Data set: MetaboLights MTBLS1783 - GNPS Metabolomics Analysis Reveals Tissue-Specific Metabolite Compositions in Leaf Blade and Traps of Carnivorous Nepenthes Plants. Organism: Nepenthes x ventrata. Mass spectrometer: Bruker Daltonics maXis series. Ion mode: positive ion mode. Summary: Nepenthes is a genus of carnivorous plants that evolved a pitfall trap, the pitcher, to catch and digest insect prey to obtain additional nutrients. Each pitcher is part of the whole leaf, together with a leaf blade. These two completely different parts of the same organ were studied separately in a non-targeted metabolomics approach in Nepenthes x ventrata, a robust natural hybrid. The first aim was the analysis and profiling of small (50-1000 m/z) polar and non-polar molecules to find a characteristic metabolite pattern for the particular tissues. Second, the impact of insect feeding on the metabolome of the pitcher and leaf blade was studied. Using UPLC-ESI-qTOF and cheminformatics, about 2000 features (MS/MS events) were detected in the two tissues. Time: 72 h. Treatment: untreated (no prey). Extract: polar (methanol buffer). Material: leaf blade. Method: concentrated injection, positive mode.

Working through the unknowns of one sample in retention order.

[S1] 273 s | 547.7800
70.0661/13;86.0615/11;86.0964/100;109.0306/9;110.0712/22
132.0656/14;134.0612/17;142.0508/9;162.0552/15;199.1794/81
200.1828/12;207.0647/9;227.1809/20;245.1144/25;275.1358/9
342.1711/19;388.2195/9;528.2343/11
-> Small ions: 132.0656 C5H10NO3+, 86.0964 C5H12N+. Often a marker: 86.0964 (leucine or isoleucine immonium); isomers are possible.

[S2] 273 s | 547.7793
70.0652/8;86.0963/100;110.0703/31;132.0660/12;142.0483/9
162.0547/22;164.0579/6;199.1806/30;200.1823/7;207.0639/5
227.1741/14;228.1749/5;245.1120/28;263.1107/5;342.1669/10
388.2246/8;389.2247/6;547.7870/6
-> Small ions: 132.0660 C5H10NO3+, 110.0703 C5H8N3+, 86.0963 C5H12N+, 70.0652 C4H8N+. Often a marker: 110.0703 (histidine immonium), 86.0963 (leucine or isoleucine immonium); isomers are possible.

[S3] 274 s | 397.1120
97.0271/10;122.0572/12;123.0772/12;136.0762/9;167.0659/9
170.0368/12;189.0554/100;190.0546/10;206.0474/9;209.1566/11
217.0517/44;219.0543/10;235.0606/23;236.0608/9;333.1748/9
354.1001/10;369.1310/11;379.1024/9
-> Best ion formula, uncertain: C18H21O10+. This scan alone may not settle the call.
